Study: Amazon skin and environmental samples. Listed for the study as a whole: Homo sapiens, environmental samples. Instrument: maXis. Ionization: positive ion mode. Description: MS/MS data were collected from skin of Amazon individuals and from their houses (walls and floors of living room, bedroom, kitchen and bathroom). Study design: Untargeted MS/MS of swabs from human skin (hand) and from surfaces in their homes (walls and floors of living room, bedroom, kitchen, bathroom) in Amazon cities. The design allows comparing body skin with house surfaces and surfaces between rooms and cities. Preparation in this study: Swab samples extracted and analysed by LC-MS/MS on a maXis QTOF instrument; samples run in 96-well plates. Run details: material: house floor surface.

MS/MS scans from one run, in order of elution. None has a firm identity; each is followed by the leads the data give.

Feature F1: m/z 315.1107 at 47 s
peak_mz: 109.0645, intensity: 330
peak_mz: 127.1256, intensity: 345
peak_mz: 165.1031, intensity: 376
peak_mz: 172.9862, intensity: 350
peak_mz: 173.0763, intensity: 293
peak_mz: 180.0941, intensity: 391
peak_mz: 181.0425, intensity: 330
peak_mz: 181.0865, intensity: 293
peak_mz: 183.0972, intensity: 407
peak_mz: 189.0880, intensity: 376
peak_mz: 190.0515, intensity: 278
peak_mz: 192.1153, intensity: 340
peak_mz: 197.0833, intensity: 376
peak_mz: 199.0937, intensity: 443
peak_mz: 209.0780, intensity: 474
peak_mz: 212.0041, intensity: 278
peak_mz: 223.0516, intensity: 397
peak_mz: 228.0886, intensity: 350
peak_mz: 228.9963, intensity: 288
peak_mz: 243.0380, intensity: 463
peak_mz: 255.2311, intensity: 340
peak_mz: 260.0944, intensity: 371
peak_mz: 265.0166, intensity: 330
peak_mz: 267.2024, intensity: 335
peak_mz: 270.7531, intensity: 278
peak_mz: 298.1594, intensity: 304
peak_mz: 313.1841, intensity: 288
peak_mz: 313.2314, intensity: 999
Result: No confident match or formula.

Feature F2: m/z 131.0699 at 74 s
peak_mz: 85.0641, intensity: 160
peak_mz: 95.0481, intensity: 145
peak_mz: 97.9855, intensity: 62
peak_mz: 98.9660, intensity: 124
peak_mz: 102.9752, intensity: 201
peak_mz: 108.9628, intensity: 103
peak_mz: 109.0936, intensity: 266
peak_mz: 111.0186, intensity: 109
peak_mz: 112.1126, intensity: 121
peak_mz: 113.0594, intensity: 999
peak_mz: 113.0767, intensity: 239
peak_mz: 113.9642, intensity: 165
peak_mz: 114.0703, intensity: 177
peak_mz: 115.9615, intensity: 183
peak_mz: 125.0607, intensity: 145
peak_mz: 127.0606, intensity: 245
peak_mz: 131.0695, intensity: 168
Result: C6H11O3+; most likely C6H10O3 as [M+H]+. No structure assigned.

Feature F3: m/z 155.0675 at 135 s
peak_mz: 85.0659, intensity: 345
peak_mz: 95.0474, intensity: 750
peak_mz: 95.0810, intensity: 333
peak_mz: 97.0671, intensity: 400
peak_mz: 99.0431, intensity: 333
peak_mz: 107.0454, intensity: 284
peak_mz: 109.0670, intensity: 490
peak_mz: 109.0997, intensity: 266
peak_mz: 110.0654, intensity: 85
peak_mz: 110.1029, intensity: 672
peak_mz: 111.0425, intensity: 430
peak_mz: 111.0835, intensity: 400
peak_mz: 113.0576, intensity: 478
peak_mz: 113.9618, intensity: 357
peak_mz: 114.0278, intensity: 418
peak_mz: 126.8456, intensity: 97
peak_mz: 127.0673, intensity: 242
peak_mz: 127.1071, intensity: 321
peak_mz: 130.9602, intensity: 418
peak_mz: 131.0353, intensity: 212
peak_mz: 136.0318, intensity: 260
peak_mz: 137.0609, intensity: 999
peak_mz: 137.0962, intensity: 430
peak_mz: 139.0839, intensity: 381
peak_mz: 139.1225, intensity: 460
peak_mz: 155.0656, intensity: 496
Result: Mass differences fit C2H2O to 113.0576.
